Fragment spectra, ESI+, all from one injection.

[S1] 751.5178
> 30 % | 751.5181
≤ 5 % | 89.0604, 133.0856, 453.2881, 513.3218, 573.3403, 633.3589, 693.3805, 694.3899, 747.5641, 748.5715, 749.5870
Tentative composition C37H76NaO13+. This ion alone may not settle the call. RT = 6.9 min

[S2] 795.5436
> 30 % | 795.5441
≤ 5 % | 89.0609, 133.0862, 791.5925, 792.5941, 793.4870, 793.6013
Composition C39H80NaO14+; not identified further. This ion alone may not settle the call. RT = 6.9 min

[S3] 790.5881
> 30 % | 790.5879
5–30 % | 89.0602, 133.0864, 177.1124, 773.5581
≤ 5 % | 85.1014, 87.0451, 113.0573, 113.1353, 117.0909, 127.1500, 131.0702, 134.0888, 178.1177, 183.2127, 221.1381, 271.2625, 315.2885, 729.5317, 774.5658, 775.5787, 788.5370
Likely formula C39H80O14 ([M+NH4]+, ion C39H84NO14+). Likely class: Organooxygen compounds. Estimated probability 0.89. RT = 6.9 min.
Fragment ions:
- m/z 790.5879 precursor
- m/z 221.1381 C10H21O5+
- m/z 131.0702 C6H11O3+
- m/z 117.0909 C6H13O2+
- m/z 89.0602 C4H9O2+
- m/z 87.0451 C4H7O2+
- m/z 85.1014 C6H13+
Chance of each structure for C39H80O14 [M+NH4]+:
- 37% CCCCCCCCCCCCCOCCOCCOCCOCCOCCOCCOCCOCCOCCOCCOCCOCCOCCO
- 6% CC(C)CCCCCCCCCCOCCOCCOCCOCCOCCOCCOCCOCCOCCOCCOCCOCCOCCO
- 57% other

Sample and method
Organism or sample type: Homo sapiens
Acquired on: maXis
Study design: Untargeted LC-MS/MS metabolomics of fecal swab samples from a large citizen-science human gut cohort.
Clinical group: unhealthy (not otherwise specified)
Material: feces
Extract: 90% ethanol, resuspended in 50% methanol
Title: AmericanGut3K dataset
